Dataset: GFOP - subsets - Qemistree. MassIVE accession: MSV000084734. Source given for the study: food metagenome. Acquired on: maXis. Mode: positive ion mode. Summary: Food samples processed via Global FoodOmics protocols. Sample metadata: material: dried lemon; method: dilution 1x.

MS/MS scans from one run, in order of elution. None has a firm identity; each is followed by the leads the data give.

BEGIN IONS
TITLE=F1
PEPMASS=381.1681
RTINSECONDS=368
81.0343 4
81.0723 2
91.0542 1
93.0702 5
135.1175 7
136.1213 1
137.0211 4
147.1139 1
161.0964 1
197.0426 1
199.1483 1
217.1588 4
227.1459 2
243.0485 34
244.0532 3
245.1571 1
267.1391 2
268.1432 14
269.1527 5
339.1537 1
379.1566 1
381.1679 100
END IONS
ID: Tentative composition C21H26NaO5+.
Peaks:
81.0343: C5H5O+
93.0702: C7H9+
135.1175: C10H15+
137.0211: C5H6NaO3+
161.0964: C11H13O+
217.1588: C15H21O+
267.1391: C18H19O2+
268.1432: C16H21NaO2+•
269.1527: C16H22NaO2+
381.1679: precursor
Ranked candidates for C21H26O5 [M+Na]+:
Malabaricone C, O=C(CCCCCCCCc1ccc(O)c(O)c1)c1c(O)cccc1O (26%)
something else (74%)

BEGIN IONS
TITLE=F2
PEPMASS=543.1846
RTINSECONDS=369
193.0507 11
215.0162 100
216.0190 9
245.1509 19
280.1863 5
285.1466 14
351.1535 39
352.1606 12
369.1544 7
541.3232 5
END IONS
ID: Tentative composition C26H32NaO11+.
Peaks:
193.0507: C10H9O4+
215.0162: C6H8NaO7+
245.1509: C14H22NaO2+
285.1466: C16H22NaO3+

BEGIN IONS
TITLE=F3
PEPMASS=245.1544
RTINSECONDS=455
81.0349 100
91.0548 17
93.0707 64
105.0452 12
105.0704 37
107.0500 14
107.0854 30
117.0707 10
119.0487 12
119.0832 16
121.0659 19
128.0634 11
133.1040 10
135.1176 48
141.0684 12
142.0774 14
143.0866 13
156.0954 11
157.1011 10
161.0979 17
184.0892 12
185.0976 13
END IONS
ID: Tentative composition C16H21O2+.
Peaks:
91.0548: C7H7+
93.0707: C7H9+
105.0704: C8H9+
107.0500: C7H7O+
107.0854: C8H11+
117.0707: C9H9+
119.0487: C8H7O+
121.0659: C8H9O+
128.0634: C10H8+•
135.1176: C10H15+
142.0774: C11H10+•
143.0866: C11H11+
157.1011: C12H13+ (loss of C4H8O2)
184.0892: C13H12O+•
185.0976: C13H13O+ (loss of C3H8O)

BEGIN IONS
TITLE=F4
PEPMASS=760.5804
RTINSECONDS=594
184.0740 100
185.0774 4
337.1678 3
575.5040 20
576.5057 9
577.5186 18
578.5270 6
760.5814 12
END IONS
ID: Probably PC 34:2, C42H80NO8P, as [M+H]+. The selected precursor is its M+2 isotope peak.
